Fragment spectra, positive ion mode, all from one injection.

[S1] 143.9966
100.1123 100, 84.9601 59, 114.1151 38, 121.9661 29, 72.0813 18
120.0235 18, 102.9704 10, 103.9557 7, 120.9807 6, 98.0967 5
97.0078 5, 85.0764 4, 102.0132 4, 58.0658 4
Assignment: Unassigned. Retention time: 3.2 min.

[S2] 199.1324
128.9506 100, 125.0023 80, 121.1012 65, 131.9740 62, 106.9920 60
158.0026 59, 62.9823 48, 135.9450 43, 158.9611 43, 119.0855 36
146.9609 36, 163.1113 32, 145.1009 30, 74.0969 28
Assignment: C11H19O3+; most likely C11H18O3 as [M+H]+. No structure assigned. Much of the strong signal is not assigned to this ion. Retention time: 3.3 min.

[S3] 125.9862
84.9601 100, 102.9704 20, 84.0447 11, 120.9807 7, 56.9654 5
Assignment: Reads as calcium adduct ion (CaC3H4NO2+). Confidence 0.65. Retention time: 3.3 min.

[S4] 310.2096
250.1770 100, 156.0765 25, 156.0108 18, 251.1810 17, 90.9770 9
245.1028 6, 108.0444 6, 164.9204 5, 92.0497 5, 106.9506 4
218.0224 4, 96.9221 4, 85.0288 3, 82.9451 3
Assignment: Small ions: 108.0444 C6H6NO+. Retention time: 3.3 min.

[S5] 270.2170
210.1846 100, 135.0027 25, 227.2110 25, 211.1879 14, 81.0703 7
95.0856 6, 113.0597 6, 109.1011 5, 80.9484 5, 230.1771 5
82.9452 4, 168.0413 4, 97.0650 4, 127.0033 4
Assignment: C14H28N3O2+; most likely C14H27N3O2 as [M+H]+. No structure assigned. Confidence 0.87. Retention time: 3.3 min.
Annotated peaks: 81.0703: C6H9+; 95.0856: C7H11+; 97.0650: C6H9O+; 109.1011: C8H13+; 113.0597: C6H9O2+; 210.1846: C13H24NO+; 227.2110: C13H27N2O+

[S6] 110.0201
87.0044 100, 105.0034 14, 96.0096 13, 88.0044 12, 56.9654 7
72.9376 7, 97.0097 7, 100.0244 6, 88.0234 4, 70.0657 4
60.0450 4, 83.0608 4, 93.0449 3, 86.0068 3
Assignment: Reads as magnesium adduct ion (MgC2H4N3O+). Confidence 0.91. Retention time: 3.3 min.

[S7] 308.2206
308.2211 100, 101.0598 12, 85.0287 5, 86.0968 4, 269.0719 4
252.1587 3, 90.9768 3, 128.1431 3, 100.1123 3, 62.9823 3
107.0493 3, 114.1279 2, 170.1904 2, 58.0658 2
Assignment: Precursor loses C4H8 to 252.1587. Small ions: 170.1904 C11H24N+, 128.1431 C8H18N+, 114.1279 C7H16N+, 107.0493 C7H7O+, 101.0598 C5H9O2+, 100.1123 C6H14N+, 86.0968 C5H12N+, 85.0287 C4H5O2+. Formula candidates: C18H30NO3+, score 0.42. Retention time: 3.4 min.

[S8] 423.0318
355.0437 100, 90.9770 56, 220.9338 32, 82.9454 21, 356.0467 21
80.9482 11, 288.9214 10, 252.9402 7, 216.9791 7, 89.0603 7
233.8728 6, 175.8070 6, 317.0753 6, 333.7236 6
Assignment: Reads as inorganic or metal-containing ion. Confidence 0.80. Retention time: 3.4 min.

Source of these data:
Species: Homo sapiens
Instrument: Q Exactive
Study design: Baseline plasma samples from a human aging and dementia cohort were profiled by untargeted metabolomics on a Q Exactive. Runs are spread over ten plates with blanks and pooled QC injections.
Material: blood plasma
Project: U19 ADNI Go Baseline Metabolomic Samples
Keywords: plasma
Repository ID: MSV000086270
